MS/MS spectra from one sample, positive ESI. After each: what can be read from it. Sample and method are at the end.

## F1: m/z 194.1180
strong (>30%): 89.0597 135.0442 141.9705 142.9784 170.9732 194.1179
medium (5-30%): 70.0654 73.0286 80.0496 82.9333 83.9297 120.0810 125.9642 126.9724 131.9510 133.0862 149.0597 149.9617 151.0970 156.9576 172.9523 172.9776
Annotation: Ion formula C11H16NO2+; adduct and structure open. A better scan would help confirm this. Some main peaks are unassigned, so the spectrum may be mixed. Eluted at 57 s.

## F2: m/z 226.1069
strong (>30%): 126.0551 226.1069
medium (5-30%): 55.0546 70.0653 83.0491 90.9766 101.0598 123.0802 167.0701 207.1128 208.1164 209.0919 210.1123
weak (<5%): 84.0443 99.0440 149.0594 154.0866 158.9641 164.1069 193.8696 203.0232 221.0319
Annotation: Likely formula C11H15NO4 ([M+H]+, ion C11H16NO4+). Confidence 0.72. Eluted at 57 s.
Peaks: 55.0546: C4H7+; 70.0653: C4H8N+; 83.0491: C5H7O+; 84.0443: C4H6NO+; 99.0440: C5H7O2+; 101.0598: C5H9O2+; 123.0802: C8H11O+; 126.0551: C6H8NO2+; 149.0594: C9H9O2+ (loss of C2H7NO2); 154.0866: C8H12NO2+ (loss of C3H4O2); 164.1069: C10H14NO+ (loss of CH2O3); 167.0701: C9H11O3+ (loss of C2H5NO); 226.1069: C11H16NO4+ (precursor)

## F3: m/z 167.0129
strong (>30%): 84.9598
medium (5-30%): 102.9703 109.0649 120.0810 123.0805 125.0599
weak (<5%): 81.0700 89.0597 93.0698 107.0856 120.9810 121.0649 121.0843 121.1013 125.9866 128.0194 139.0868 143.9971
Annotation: Likely calcium adduct ion: CaC5H7N2O2+. Confidence 0.54. Eluted at 58 s.

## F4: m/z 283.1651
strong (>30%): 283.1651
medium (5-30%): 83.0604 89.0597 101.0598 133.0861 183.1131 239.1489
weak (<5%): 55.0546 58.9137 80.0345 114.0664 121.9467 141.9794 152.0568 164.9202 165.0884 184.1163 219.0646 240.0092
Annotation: Ion formula probably C14H23N2O4+. Another ion of the same compound would help confirm this. Confidence 0.67. Eluted at 60 s.
Peaks: 55.0546: C4H7+; 80.0345: CH6NO3+; 83.0604: C4H7N2+; 101.0598: C5H9O2+; 183.1131: C9H15N2O2+; 283.1651: C14H23N2O4+ (precursor)

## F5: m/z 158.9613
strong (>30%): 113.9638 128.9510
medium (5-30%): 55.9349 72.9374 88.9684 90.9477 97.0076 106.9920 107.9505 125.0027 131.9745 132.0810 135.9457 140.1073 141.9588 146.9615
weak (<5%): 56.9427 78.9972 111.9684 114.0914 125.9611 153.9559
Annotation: Reads as inorganic or metal-containing ion. Confidence 0.80. Eluted at 61 s.

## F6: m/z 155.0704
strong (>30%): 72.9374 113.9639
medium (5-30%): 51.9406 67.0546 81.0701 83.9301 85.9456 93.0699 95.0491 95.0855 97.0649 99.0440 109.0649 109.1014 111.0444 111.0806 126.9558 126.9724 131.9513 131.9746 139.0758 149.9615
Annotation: Likely formula C8H10O3 ([M+H]+, ion C8H11O3+). Some main peaks are unassigned, so the spectrum may be mixed. Eluted at 62 s.

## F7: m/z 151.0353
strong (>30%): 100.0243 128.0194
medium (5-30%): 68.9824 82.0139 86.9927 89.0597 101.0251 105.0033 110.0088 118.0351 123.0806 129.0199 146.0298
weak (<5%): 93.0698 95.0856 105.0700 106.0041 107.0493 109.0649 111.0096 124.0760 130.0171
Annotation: Likely magnesium adduct ion: MgC5H7N2O2+. Confidence 0.79. Eluted at 63 s.

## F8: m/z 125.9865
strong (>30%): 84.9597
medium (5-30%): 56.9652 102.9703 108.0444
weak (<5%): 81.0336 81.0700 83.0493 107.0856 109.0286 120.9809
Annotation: Likely calcium adduct ion: CaC3H4NO2+. Confidence 0.65. Eluted at 63 s.

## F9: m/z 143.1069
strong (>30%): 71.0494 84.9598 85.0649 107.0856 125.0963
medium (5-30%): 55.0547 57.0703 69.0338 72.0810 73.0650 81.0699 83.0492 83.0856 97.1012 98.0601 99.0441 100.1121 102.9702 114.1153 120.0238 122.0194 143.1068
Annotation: Likely formula C8H14O2 ([M+H]+, ion C8H15O2+). Confidence 0.85. Eluted at 63 s.
Peaks: 55.0547: C4H7+ (loss of C4H8O2); 57.0703: C4H9+ (loss of C4H6O2); 69.0338: C4H5O+ (loss of C4H10O); 71.0494: C4H7O+ (loss of C4H8O); 73.0650: C4H9O+ (loss of C4H6O); 81.0699: C6H9+ (loss of C2H6O2); 83.0492: C5H7O+ (loss of C3H8O); 83.0856: C6H11+ (loss of C2H4O2); 85.0649: C5H9O+ (loss of C3H6O); 97.1012: C7H13+ (loss of CH2O2); 99.0441: C5H7O2+ (loss of C3H8); 107.0856: C8H11+ (loss of 2 H2O); 125.0963: C8H13O+ (loss of H2O); 143.1068: C8H15O2+ (precursor)

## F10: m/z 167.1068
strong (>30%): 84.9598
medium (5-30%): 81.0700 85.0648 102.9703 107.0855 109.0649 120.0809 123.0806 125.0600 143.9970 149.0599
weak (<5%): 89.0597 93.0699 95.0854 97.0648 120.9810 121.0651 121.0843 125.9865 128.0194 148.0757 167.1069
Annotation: Likely formula C10H14O2 ([M+H]+, ion C10H15O2+). Some main peaks are unassigned, so the spectrum may be mixed. Eluted at 64 s.

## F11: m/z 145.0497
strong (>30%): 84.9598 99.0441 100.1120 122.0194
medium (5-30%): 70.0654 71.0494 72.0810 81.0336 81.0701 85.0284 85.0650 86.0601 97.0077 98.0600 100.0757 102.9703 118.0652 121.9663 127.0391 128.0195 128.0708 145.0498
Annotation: Ion formula C6H9O4+; adduct and structure open. Some main peaks are unassigned, so the spectrum may be mixed. Eluted at 64 s.

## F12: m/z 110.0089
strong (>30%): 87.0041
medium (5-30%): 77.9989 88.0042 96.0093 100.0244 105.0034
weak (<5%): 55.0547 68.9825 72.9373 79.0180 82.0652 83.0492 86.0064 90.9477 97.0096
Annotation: Likely magnesium adduct ion: MgC3H4NO2+. Confidence 0.94. Eluted at 64 s.

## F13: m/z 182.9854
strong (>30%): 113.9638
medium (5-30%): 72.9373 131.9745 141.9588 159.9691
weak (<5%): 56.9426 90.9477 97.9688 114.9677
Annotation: Reads as inorganic or metal-containing ion. Confidence 0.80. Eluted at 67 s.

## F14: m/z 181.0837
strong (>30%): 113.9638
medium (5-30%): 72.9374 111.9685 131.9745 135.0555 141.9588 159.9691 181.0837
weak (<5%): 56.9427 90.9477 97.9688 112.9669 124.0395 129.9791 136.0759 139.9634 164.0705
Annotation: Ion formula C8H14NaO3+; adduct and structure open. Another ion of the same compound would help confirm this. Some main peaks are unassigned, so the spectrum may be mixed. Eluted at 68 s.

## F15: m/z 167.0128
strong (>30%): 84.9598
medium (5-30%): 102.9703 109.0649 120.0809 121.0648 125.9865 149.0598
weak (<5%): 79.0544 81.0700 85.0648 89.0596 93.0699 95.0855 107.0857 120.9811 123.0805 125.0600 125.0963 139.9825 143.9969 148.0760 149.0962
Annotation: Likely calcium adduct ion: CaC5H7N2O2+. Confidence 0.54. Eluted at 69 s.

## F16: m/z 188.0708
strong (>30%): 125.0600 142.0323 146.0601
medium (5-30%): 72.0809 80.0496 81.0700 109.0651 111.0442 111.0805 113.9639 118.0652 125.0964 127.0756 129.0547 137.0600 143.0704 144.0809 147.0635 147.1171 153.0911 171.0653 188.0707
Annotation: Ion formula C11H10NO2+; adduct and structure open. A better scan would help confirm this. Eluted at 71 s.

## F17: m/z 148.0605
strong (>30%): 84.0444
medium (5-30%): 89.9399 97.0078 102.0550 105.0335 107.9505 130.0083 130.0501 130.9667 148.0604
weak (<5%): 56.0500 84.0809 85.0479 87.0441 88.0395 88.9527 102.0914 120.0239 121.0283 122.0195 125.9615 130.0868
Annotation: Likely glutamic acid, NC(CCC(=O)O)C(=O)O (C5H9NO4, [M+H]+). Confidence 0.90. Eluted at 71 s.
Ranked candidates for C5H9NO4 [M+H]+: glutamic acid, NC(CCC(=O)O)C(=O)O (0.90); something else (0.10)
Peaks: 56.0500: C3H6N+ (loss of C2H4O4); 84.0444: C4H6NO+ (loss of CH2O2 + H2O); 87.0441: C4H7O2+ (loss of CH3NO2); 88.0395: C3H6NO2+ (loss of C2H4O2); 102.0550: C4H8NO2+ (loss of CH2O2); 130.0501: C5H8NO3+ (loss of H2O); 148.0604: C5H10NO4+ (precursor)

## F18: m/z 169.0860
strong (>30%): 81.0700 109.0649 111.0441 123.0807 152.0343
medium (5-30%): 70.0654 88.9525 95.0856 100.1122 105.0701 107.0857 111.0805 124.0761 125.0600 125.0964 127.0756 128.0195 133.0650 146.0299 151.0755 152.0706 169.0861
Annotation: Likely formula C9H12O3 ([M+H]+, ion C9H13O3+). Confidence 0.94. Eluted at 74 s.
Peaks: 81.0700: C6H9+ (loss of C3H4O3); 95.0856: C7H11+ (loss of C2H2O3); 105.0701: C8H9+ (loss of CH2O2 + H2O); 107.0857: C8H11+ (loss of CH2O3); 109.0649: C7H9O+ (loss of C2H4O2); 111.0441: C6H7O2+ (loss of C3H6O); 111.0805: C7H11O+ (loss of C2H2O2); 123.0807: C8H11O+ (loss of CH2O2); 125.0600: C7H9O2+ (loss of C2H4O); 125.0964: C8H13O+ (loss of CO2); 127.0756: C7H11O2+ (loss of C2H2O); 133.0650: C9H9O+ (loss of 2 H2O); 151.0755: C9H11O2+ (loss of H2O); 169.0861: C9H13O3+ (precursor)

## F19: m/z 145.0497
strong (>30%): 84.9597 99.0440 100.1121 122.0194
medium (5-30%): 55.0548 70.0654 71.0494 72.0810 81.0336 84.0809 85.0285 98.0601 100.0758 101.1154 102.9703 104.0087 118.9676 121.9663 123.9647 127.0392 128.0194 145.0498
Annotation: Ion formula C6H9O4+; adduct and structure open. Some main peaks are unassigned, so the spectrum may be mixed. Eluted at 75 s.

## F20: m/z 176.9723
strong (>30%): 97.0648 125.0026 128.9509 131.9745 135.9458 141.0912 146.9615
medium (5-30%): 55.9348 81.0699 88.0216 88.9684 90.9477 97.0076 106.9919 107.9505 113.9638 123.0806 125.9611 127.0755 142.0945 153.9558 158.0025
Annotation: Reads as inorganic or metal-containing ion. Confidence 0.80. Eluted at 76 s.

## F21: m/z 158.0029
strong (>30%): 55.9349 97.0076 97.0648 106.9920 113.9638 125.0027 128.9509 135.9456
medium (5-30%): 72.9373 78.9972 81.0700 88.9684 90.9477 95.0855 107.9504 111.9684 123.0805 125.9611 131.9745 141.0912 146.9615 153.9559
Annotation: Likely iron adduct ion: FeC5H10O2+. Confidence 0.97. Eluted at 77 s.

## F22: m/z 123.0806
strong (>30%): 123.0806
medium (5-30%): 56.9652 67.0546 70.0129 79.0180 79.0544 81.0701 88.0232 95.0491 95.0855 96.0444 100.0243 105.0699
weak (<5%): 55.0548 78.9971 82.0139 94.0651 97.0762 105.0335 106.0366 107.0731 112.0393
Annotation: Likely formula C8H10O ([M+H]+, ion C8H11O+). Confidence 0.82. Eluted at 77 s.
Ranked candidates for C8H10O [M+H]+: 1-Phenylethanol, CC(O)c1ccccc1 (0.12); 2-Phenylethanol, OCCc1ccccc1 (0.05); 2-Methylbenzyl alcohol, Cc1ccccc1CO (0.05); something else (0.78)
Peaks: 55.0548: C4H7+ (loss of C4H4O); 67.0546: C5H7+ (loss of C3H4O); 79.0180: C5H3O+ (loss of C3H8); 79.0544: C6H7+ (loss of C2H4O); 81.0701: C6H9+ (loss of C2H2O); 95.0491: C6H7O+ (loss of C2H4); 95.0855: C7H11+ (loss of CO); 105.0699: C8H9+ (loss of H2O); 123.0806: C8H11O+ (precursor)

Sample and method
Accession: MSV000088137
